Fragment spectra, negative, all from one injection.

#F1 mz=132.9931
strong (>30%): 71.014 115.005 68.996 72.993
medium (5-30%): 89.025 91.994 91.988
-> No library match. No formula scored well. The spectrum may be mixed. Eluted at 12.4 min. Energy setting: 53.

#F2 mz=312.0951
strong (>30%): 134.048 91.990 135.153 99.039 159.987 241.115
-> Tentatively Adenosine, Nc1ncnc2c1ncn2C1OC(CO)C(O)C1O (C10H13N5O4, [M+HCOO]-). This scan alone may not settle the call. (p = 0.64). Eluted at 12.4 min. Energy setting: 53.
Structure candidates for C10H13N5O4 [M+HCOO]-, most likely first: Adenosine, Nc1ncnc2c1ncn2C1OC(CO)C(O)C1O, p=0.64 | not listed, p=0.36
Fragment ions: 134.048 C7H6N2O-•

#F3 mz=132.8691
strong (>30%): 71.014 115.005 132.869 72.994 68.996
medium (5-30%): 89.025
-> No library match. No formula scored well. The spectrum may be mixed. Eluted at 12.4 min. Energy setting: 53.

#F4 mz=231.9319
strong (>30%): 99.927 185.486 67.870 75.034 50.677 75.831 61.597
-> Likely inorganic or metal-containing ion. This scan alone may not settle the call. (p = 0.78). Eluted at 12.5 min. Energy setting: 53.

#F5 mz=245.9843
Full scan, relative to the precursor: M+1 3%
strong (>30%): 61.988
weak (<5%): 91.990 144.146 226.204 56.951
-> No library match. Formula candidates: C4H9NO7PS- 0.75. Eluted at 12.5 min. Energy setting: 53.

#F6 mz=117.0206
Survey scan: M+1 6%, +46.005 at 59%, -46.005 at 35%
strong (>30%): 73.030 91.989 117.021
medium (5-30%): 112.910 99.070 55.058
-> Tentative composition C5HN4-. Another ion of the same compound would help confirm this. Eluted at 12.5 min. Energy setting: 53.

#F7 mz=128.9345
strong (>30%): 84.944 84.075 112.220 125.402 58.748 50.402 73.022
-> Likely inorganic or metal-containing ion. This scan alone may not settle the call. (p = 0.78) The spectrum may be mixed. Eluted at 12.6 min. Energy setting: 53.

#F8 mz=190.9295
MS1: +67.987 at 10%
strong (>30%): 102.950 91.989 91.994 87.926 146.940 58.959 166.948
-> Likely inorganic or metal-containing ion. This scan alone may not settle the call. (p = 0.78). Eluted at 12.6 min. Energy setting: 53.

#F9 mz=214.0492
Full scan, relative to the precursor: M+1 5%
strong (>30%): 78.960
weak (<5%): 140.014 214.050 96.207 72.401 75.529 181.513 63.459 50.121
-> Likely glycerol-3-phosphoethanolamine, NCCOP(=O)(O)OCC(O)CO (C5H14NO6P, [M-H]-). (p = 0.76). Eluted at 12.6 min. Energy setting: 53.
Structure candidates for C5H14NO6P [M-H]-, most likely first: glycerol-3-phosphoethanolamine, NCCOP(=O)(O)OCC(O)CO, p=0.76 | NCCOP(=O)(O)OC(CO)CO (in silico), p=0.03 | not listed, p=0.21
Fragment ions: 214.050 C5H13NO6P- (precursor) | 78.960 O3P- metaphosphate

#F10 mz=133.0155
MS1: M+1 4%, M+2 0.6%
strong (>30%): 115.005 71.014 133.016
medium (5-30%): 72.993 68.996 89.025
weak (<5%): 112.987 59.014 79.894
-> Tentative composition C5HN4O-. This scan alone may not settle the call. Eluted at 12.7 min. Energy setting: 53.

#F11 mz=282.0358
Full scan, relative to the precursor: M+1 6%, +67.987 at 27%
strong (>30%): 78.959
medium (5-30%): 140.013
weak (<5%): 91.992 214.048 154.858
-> Likely glycerol-3-phosphoethanolamine, NCCOP(=O)(O)OCC(O)CO (C5H14NO6P, [M-H+HCOONa]-). Class: Glycerophospholipids. Another ion of the same compound would help confirm this. (p = 0.72). Eluted at 12.7 min. Energy setting: 53.
Fragment ions: 78.959 O3P- metaphosphate

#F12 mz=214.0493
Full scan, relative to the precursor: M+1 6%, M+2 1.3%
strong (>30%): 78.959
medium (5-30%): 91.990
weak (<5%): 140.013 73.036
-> Likely glycerol-3-phosphoethanolamine, NCCOP(=O)(O)OCC(O)CO (C5H14NO6P, [M-H]-). (p = 0.74). Eluted at 12.7 min. Energy setting: 53.
Structure candidates for C5H14NO6P [M-H]-, most likely first: glycerol-3-phosphoethanolamine, NCCOP(=O)(O)OCC(O)CO, p=0.74 | not listed, p=0.26
Fragment ions: 78.959 O3P- metaphosphate

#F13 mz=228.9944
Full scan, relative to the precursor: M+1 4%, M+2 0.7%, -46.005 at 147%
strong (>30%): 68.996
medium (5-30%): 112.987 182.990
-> Tentative composition C4H3F6O4-. (p = 0.84). Eluted at 12.7 min. Energy setting: 53.
Fragment ions: 182.990 C3HF6O2- (loss of CH2O2) | 68.996 CF3-

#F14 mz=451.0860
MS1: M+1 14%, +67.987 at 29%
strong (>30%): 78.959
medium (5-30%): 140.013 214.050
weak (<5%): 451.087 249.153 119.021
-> Tentative composition C10H26N2NaO12P2-. Another ion of the same compound would help confirm this. (p = 0.75). Eluted at 12.8 min. Energy setting: 53.
Fragment ions: 451.087 C10H26N2NaO12P2- (precursor) | 78.959 O3P-

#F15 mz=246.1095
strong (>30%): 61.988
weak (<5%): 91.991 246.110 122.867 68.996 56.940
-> Tentative composition C9H16N3O5-. (p = 0.84) The spectrum may be mixed. Eluted at 12.8 min. Energy setting: 53.

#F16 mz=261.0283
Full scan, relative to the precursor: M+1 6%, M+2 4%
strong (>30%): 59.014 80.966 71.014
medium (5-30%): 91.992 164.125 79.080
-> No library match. Formula candidates: C6H13O9S- 0.90. Top candidate: [M-H]- of C6H14O9S. If C6H13O9S-: assigned ions: 80.966 HO3S-, 71.014 C3H3O2-, 59.014 C2H3O2-. Mass differences fit C6H12O6 to 80.966. Eluted at 12.8 min. Energy setting: 53.

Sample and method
Instrument: Thermo Q Exactive Orbitrap
Preparation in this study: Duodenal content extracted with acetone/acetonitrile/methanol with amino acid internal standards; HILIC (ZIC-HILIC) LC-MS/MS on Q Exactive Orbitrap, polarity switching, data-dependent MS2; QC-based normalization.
Run type: pooled QC
Sample metadata: treatment group: Quality Control; material: Duodenum; chromatography: HILIC; Merck SeQuant ZIC-HILIC (150 x 2.1 mm, 5 µm); sample source: Quality Control
Data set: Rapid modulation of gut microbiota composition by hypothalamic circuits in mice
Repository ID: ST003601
